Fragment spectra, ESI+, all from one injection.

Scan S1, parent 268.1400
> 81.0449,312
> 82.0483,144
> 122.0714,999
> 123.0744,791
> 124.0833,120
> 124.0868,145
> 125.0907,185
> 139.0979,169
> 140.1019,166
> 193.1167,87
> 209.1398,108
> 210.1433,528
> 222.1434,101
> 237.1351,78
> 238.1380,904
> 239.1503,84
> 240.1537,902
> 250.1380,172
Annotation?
Losses from the precursor: C5H7NO3 to 139.0979. Fragments with one fitting formula: 139.0979 C6H11N4+, 124.0868 C6H10N3+, 122.0714 C6H8N3+, 81.0449 C4H5N2+. No formula scored well. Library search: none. RT 53 s.

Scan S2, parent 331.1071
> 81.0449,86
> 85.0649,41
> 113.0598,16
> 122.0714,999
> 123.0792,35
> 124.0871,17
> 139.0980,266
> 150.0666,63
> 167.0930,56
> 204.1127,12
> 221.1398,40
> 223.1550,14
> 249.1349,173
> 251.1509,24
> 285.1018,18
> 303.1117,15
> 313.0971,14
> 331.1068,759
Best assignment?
Ion formula probably C12H19N4O5S+. RT 53 s.
Chance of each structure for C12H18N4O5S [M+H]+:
CC(=C(CCO)S(=O)(=O)O)N(C=O)Cc1cnc(C)nc1N, p=0.13
not listed, p=0.87
Annotated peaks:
81.0449 C4H5N2+
85.0649 C5H9O+
122.0714 C6H8N3+
139.0980 C6H11N4+
150.0666 C7H8N3O+
167.0930 C7H11N4O+
221.1398 C11H17N4O+
249.1349 C12H17N4O2+ (H2O3S lost)
331.1068 precursor

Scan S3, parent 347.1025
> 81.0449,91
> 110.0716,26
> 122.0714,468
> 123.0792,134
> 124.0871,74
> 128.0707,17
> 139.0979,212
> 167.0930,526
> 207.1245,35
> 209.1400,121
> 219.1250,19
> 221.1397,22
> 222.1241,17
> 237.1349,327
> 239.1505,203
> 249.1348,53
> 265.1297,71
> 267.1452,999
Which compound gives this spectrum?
Losses from the precursor: SO3 to 267.1452. Fragments with one fitting formula: 167.0930 C7H11N4O+, 139.0979 C6H11N4+, 124.0871 C6H10N3+, 122.0714 C6H8N3+, 81.0449 C4H5N2+. Ranked ion formulas (unconfirmed): C12H19N4O6S+ (100% of fragment height). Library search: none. RT 55 s.

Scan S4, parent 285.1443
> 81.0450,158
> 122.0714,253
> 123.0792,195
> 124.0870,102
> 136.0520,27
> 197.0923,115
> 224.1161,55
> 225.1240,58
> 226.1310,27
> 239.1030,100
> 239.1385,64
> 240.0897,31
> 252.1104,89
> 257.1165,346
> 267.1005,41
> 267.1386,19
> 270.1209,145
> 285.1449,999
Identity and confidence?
The ion is C13H21N2O5+. A better scan would help confirm this. RT 55 s.

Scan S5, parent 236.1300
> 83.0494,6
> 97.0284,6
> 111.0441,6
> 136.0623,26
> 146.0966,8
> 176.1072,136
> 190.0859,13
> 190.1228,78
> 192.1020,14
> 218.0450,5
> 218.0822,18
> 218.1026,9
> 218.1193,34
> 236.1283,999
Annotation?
C13H18NO3+; most likely C13H17NO3 as [M+H]+. No structure assigned. RT 56 s.
Annotated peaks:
83.0494 C5H7O+
97.0284 C5H5O2+
111.0441 C6H7O2+
146.0966 C10H12N+ (C3H6O3 lost)
176.1072 C11H14NO+ (C2H4O2 lost)
190.0859 C11H12NO2+ (C2H6O lost)
190.1228 C12H16NO+ (CH2O2 lost)
192.1020 C11H14NO2+ (C2H4O lost)
236.1283 precursor

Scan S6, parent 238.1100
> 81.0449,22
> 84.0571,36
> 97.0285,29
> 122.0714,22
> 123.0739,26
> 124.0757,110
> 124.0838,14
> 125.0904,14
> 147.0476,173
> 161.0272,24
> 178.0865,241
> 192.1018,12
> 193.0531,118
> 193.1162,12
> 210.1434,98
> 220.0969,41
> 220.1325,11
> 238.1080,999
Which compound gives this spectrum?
C12H16NO4+; most likely C12H15NO4 as [M+H]+. No structure assigned. RT 57 s.
Annotated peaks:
97.0285 C5H5O2+
124.0757 C7H10NO+
178.0865 C10H12NO2+ (C2H4O2 lost)
192.1018 C11H14NO2+ (CH2O2 lost)
220.0969 C12H14NO3+ (H2O lost)
238.1080 precursor

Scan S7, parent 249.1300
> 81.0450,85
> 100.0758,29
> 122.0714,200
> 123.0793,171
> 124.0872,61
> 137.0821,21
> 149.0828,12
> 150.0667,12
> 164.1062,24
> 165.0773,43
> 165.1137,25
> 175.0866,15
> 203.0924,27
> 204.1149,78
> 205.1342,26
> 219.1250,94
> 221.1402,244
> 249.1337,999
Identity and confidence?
No formula scored well. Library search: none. RT 57 s.

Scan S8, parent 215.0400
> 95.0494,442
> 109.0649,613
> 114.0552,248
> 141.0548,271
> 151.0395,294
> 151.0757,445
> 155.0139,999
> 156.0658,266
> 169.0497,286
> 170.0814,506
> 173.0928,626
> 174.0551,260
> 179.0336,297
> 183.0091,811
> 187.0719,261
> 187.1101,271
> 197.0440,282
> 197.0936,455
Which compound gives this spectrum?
No formula scored well. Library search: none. RT 59 s.

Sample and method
Species: Pseudo-nitzschia subpacifica
Instrument: Q-Exactive
Sample metadata: material: culture dissolved organic matter; extract: filtered (DOM)
Project: Pseudonitzschia Metabolomes
